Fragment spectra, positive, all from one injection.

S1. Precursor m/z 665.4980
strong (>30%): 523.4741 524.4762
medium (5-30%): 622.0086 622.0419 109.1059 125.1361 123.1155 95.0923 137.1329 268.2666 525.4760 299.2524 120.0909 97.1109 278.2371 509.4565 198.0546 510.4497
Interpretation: Best ion formula, uncertain: C35H71NO8P+. The selected precursor is its M+1 isotope peak. RT = 412 s

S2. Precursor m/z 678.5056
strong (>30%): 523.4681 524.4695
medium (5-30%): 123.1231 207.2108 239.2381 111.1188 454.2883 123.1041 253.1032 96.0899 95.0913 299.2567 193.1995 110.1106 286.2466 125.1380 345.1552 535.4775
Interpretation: Likely the lipid PE 31:0 (C36H72NO8P, [M+H]+). RT = 464 s.
Annotated peaks: m/z 207.2108 C15H27+; m/z 239.2381 C16H31O+; m/z 299.2567 C18H35O3+; m/z 535.4775 C34H63O4+

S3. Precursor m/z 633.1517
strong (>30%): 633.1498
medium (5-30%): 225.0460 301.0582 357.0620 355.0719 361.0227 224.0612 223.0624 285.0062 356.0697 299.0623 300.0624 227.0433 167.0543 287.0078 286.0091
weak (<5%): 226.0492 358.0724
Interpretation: Reads as siloxane background ion. RT = 493 s

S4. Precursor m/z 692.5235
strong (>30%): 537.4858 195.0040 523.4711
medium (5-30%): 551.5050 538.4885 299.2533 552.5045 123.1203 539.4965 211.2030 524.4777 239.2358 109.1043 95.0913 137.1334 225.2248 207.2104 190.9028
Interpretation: Best ion formula, uncertain: C37H75NO8P+. RT = 546 s.
Annotated peaks: m/z 137.1334 C10H17+; m/z 207.2104 C15H27+; m/z 239.2358 C16H31O+; m/z 523.4711 C33H63O4+; m/z 551.5050 C35H67O4+

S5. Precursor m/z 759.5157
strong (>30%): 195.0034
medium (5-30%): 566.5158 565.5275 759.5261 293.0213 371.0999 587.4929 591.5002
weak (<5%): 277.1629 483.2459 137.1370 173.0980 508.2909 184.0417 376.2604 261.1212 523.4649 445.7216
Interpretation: Best ion formula, uncertain: C39H77NaO10P+. RT = 559 s.
Annotated peaks: m/z 173.0980 C12H13O+; m/z 195.0034 C3H9NaO6P+; m/z 261.1212 C10H23NaO4P+; m/z 277.1629 C13H25O6+

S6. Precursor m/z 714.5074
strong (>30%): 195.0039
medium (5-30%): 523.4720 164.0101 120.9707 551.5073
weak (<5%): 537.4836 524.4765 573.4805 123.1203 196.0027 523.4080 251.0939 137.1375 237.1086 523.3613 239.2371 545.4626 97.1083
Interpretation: A weak lead: PE 32:0, C37H74NO8P, [M+Na]+. Another ion of the same compound would help confirm this. RT = 586 s.
Annotated peaks: m/z 195.0039 C3H9NaO6P+

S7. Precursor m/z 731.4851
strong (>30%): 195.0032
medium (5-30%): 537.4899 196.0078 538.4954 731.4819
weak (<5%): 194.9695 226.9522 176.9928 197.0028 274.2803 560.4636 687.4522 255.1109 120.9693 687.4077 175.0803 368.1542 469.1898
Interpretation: Best ion formula, uncertain: C37H73NaO10P+. RT = 696 s.
Annotated peaks: m/z 176.9928 C3H7NaO5P+; m/z 194.9695 C4H4O7P+; m/z 195.0032 C3H9NaO6P+; m/z 731.4819 C37H73NaO10P+ (precursor)

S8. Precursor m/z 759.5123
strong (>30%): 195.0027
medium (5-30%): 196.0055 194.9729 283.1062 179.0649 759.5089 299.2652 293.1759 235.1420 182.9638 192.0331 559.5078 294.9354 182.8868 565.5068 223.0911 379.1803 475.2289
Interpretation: Best ion formula, uncertain: C39H77NaO10P+. RT = 723 s.
Annotated peaks: m/z 195.0027 C3H9NaO6P+; m/z 283.1062 C12H21NaO4P+; m/z 293.1759 C17H25O4+; m/z 759.5089 C39H77NaO10P+ (precursor)

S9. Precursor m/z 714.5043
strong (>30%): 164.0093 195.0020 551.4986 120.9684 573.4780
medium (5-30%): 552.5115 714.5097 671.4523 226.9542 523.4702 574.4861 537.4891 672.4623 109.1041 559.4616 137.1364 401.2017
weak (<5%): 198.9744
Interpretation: Ion C37H74NNaO8P+, likely [M+Na]+ of C37H74NO8P; structure open. Class: Glycerophospholipids. RT = 732 s.
Annotated peaks: m/z 120.9684 C2H2O4P+; m/z 164.0093 C2H8NNaO4P+; m/z 195.0020 C3H9NaO6P+; m/z 672.4623 C34H68NNaO8P+ (loss of C3H6); m/z 714.5097 C37H74NNaO8P+ (precursor)

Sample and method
Acquired on: maXis
Run type: blank
Study: Morphotypes of Bacillus subtilis EA-CB0015
Accession: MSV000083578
